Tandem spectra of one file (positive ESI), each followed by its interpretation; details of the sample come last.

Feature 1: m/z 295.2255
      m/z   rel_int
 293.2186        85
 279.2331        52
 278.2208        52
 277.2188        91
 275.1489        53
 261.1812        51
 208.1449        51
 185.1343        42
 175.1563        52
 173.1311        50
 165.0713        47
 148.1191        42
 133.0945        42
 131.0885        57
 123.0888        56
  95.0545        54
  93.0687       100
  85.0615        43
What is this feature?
The ion is C18H31O3+. This scan alone may not settle the call. Some main peaks are unassigned, so the spectrum may be mixed. tR 6.4 min.

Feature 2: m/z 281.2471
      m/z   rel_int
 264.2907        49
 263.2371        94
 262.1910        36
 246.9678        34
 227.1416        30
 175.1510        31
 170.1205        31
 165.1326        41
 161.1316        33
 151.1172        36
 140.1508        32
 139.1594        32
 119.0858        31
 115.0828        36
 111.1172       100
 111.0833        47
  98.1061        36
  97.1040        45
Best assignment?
The ion is C18H33O2+. Some main peaks are unassigned, so the spectrum may be mixed. tR 6.4 min.

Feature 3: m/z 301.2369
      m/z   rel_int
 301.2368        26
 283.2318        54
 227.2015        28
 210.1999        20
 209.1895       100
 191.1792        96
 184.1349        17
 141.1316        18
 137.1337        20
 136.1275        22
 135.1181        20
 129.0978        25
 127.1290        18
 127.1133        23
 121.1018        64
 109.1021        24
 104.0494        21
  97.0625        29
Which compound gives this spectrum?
A weak lead: MG 14:1, C17H32O4, [M+H]+. tR 6.3 min.

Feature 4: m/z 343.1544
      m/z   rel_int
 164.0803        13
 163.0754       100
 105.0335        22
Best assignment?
[M+H]+ of C20H22O5; probably Di(propylene glycol) dibenzoate, CC(COCC(C)OC(=O)c1ccccc1)OC(=O)c1ccccc1 or a near isomer. This scan alone may not settle the call. tR 6.3 min.
Peaks: 105.0335 C7H5O+; 163.0754 C10H11O2+
Chance of each structure for C20H22O5 [M+H]+: Di(propylene glycol) dibenzoate, CC(COCC(C)OC(=O)c1ccccc1)OC(=O)c1ccccc1 0.47; 2-(2-benzoyloxypropoxy)propyl benzoate, CC(COC(=O)c1ccccc1)OCC(C)OC(=O)c1ccccc1 0.05; 3-(3-benzoyloxypropoxy)propyl benzoate, O=C(OCCCOCCCOC(=O)c1ccccc1)c1ccccc1 0.05; none of these 0.43

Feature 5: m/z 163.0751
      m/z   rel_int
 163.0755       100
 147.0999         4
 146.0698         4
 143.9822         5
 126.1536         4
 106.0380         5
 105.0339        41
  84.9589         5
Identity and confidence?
C10H11O2+; most likely C10H10O2 as [M+H]+. No structure assigned. tR 6.3 min.
Peaks: 105.0339 C7H5O+ loss of C3H6O; 163.0755 C10H11O2+ precursor
Chance of each structure for C10H10O2 [M+H]+: Benzoylacetone, CC(=O)CC(=O)c1ccccc1 0.27; 1-(7-methoxycyclohepta-1,3,4,6-tetraen-1-yl)ethanone, COC1=CC=C=CC=C1C(C)=O 0.09; Allyl benzoate, C=CCOC(=O)c1ccccc1 0.06; none of these 0.58

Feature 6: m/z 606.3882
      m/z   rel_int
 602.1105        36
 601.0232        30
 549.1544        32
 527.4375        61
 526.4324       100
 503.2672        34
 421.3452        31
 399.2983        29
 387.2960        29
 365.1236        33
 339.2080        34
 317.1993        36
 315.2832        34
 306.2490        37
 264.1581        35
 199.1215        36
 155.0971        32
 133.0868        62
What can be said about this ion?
Best ion formula, uncertain: C27H60NO11S+. This scan alone may not settle the call. tR 6.4 min.

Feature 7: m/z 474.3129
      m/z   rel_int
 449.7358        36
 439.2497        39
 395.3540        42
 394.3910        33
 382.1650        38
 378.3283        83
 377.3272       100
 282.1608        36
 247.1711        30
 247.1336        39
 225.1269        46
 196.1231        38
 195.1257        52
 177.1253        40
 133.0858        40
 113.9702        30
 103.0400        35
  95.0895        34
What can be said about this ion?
Best ion formula, uncertain: C21H48NO8S+. This scan alone may not settle the call. tR 6.2 min.

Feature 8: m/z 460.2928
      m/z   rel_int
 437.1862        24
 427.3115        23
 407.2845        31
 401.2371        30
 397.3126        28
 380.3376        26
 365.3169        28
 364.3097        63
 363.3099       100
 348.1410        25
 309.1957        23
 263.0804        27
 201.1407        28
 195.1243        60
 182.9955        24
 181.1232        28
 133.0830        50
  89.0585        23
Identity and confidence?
The ion is C20H46NO8S+. This scan alone may not settle the call. tR 6.3 min.

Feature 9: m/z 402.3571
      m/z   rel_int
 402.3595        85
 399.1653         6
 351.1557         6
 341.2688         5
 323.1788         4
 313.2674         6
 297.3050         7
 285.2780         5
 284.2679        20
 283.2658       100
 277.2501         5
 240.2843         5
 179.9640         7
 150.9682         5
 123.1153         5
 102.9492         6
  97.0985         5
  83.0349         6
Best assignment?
The ion is C23H48NO4+. This scan alone may not settle the call. tR 6.3 min.

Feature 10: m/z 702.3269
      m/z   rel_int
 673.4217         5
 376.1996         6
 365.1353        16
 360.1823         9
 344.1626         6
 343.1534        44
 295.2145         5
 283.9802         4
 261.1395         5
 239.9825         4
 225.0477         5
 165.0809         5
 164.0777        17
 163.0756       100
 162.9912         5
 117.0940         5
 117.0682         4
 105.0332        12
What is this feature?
[2M+NH4]+ of C20H22O5; a weak lead is Di(propylene glycol) dibenzoate, CC(COCC(C)OC(=O)c1ccccc1)OC(=O)c1ccccc1 or something close to it. Another ion of the same compound would help confirm this. tR 6.3 min.
Peaks: 105.0332 C7H5O+; 163.0756 C10H11O2+; 343.1534 C20H23O5+; 344.1626 C23H22NO2+; 360.1823 C20H26NO5+; 376.1996 C17H30NO8+

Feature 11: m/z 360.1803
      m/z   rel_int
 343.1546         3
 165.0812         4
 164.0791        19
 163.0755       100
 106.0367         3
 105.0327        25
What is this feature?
[M+NH4]+ of C20H22O5; probably Di(propylene glycol) dibenzoate, CC(COCC(C)OC(=O)c1ccccc1)OC(=O)c1ccccc1 or a near isomer. Class: Benzene and substituted derivatives. This scan alone may not settle the call. tR 6.3 min.
Peaks: 105.0327 C7H5O+; 163.0755 C10H11O2+
Chance of each structure for C20H22O5 [M+NH4]+: Di(propylene glycol) dibenzoate, CC(COCC(C)OC(=O)c1ccccc1)OC(=O)c1ccccc1 0.46; 2-(2-benzoyloxypropoxy)propyl benzoate, CC(COC(=O)c1ccccc1)OCC(C)OC(=O)c1ccccc1 0.19; 2-(1-benzoyloxypropan-2-yloxy)propyl benzoate, CC(COC(=O)c1ccccc1)OC(C)COC(=O)c1ccccc1 0.09; 3-(3-benzoyloxypropoxy)propyl benzoate, O=C(OCCCOCCCOC(=O)c1ccccc1)c1ccccc1 0.08; none of these 0.18

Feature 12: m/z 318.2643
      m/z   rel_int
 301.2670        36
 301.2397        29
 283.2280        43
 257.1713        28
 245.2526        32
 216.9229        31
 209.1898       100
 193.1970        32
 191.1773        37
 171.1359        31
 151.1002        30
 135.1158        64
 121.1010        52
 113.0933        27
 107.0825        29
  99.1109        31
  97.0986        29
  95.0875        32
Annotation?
Best ion formula, uncertain: C17H36NO4+. Another ion of the same compound would help confirm this. Some main peaks are unassigned, so the spectrum may be mixed. tR 6.3 min.

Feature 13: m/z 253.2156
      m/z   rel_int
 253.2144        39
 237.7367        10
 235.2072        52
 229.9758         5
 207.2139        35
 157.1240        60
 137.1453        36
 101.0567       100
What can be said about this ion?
Best ion formula, uncertain: C16H29O2+. This scan alone may not settle the call. Some main peaks are unassigned, so the spectrum may be mixed. tR 6.5 min.

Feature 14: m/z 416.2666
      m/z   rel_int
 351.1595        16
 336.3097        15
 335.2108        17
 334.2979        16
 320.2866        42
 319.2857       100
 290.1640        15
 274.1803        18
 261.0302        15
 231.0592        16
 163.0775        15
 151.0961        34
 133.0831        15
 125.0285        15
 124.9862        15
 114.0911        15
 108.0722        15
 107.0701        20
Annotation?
The ion is C18H42NO7S+. This scan alone may not settle the call. tR 6.3 min.

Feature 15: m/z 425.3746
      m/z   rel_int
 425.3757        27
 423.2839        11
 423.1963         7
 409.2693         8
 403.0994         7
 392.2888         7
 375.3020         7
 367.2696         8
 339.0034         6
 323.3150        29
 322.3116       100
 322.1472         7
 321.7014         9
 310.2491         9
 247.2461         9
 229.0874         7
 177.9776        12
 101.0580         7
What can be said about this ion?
Best ion formula, uncertain: C25H49N2O3+. tR 6.2 min.
Peaks: 322.3116 C21H40NO+; 425.3757 C25H49N2O3+ precursor
Chance of each structure: CCCCCCCCC=CCCCCCCCC(=O)NCCC[N+](C)(C)CC(=O)[O-] as [M+H]+ 0.45; CCCCCCCCC=CCCCCCCCC(=O)NCCC[N+](C)(C)CC(=O)O as [M]+ 0.04; none of these 0.51

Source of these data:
Organism or sample type: Homo sapiens
Mass spectrometer: maXis
Method: C18 positive ESI, maXis Q-TOF
Material: skin swab, Arm
Time: week 5.5
Treatment: common beauty products applied
Clinical group: healthy
Data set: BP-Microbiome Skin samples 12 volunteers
